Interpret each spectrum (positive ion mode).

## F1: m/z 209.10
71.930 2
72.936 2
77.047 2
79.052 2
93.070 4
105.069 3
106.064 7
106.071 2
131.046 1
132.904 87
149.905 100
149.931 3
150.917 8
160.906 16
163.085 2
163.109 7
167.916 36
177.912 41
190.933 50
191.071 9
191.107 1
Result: Likely inorganic or metal-containing ion. Elutes at 6.9 min.

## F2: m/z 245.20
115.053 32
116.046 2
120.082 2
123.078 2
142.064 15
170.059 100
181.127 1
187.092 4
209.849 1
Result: Likely inorganic or metal-containing ion. This scan alone may not settle the call. Elutes at 6.9 min.

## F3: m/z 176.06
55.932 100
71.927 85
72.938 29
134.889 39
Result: Likely inorganic or metal-containing ion. This scan alone may not settle the call. Elutes at 6.9 min.

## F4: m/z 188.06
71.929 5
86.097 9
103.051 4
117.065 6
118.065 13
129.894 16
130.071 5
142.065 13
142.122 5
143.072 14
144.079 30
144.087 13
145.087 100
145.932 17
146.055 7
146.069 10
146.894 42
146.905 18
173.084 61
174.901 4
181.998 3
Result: Likely inorganic or metal-containing ion. This scan alone may not settle the call. Elutes at 6.9 min.

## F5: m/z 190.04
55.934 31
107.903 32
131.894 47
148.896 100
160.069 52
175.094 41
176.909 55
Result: Likely inorganic or metal-containing ion. Elutes at 6.9 min.

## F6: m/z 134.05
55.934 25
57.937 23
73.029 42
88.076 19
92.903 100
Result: Likely inorganic or metal-containing ion. This scan alone may not settle the call. Elutes at 6.9 min.

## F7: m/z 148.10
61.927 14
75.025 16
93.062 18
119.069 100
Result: Likely inorganic or metal-containing ion. This scan alone may not settle the call. Elutes at 6.9 min.

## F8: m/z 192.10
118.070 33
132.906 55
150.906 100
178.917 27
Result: Likely inorganic or metal-containing ion. This scan alone may not settle the call. Elutes at 6.9 min.

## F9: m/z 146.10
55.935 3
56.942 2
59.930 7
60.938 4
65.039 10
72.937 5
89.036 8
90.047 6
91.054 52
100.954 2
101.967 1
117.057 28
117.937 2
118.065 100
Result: Likely inorganic or metal-containing ion. This scan alone may not settle the call. Elutes at 6.9 min.

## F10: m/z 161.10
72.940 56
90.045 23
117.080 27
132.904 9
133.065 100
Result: Likely inorganic or metal-containing ion. This scan alone may not settle the call. Elutes at 6.9 min.

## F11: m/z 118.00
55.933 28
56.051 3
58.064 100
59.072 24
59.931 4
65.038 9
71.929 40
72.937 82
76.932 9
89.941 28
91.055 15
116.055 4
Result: Likely inorganic or metal-containing ion. Elutes at 6.9 min.

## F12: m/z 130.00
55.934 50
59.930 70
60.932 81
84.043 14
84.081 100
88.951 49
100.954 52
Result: Likely inorganic or metal-containing ion. Elutes at 6.9 min.

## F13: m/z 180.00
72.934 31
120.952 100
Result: Likely inorganic or metal-containing ion. This scan alone may not settle the call. Elutes at 6.9 min.

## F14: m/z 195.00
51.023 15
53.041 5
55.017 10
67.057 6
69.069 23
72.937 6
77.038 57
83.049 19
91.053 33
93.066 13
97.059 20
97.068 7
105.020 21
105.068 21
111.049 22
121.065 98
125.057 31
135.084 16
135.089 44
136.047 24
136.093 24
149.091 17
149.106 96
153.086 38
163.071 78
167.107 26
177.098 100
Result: Unassigned. Elutes at 6.9 min.

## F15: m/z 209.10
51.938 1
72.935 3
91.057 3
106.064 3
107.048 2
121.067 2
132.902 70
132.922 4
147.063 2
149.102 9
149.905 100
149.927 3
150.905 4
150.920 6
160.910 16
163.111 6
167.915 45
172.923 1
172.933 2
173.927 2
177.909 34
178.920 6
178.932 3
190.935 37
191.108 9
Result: Likely inorganic or metal-containing ion. The spectrum may be mixed. Elutes at 6.9 min.

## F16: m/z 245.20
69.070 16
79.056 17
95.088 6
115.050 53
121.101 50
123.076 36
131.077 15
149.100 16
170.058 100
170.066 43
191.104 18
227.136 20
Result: Likely inorganic or metal-containing ion. This scan alone may not settle the call. Elutes at 6.9 min.

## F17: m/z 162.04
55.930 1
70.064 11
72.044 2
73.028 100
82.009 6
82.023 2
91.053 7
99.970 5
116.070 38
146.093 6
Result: Fragments with one fitting formula: 73.028 C3H5O2+. Elutes at 6.9 min.

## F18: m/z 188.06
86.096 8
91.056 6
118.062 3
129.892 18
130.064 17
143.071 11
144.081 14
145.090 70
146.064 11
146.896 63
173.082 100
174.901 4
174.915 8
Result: Likely inorganic or metal-containing ion. This scan alone may not settle the call. Elutes at 6.9 min.

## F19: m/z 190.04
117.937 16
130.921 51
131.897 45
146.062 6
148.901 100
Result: Likely inorganic or metal-containing ion. This scan alone may not settle the call. Elutes at 6.9 min.

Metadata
Source: Mus musculus
Acquired on: ABI Sciex 5600 TripleTOF
Material: serum
Treatment: none (chow diet)
Genotype: Ahr heterozygous (Ahr+/-)
Run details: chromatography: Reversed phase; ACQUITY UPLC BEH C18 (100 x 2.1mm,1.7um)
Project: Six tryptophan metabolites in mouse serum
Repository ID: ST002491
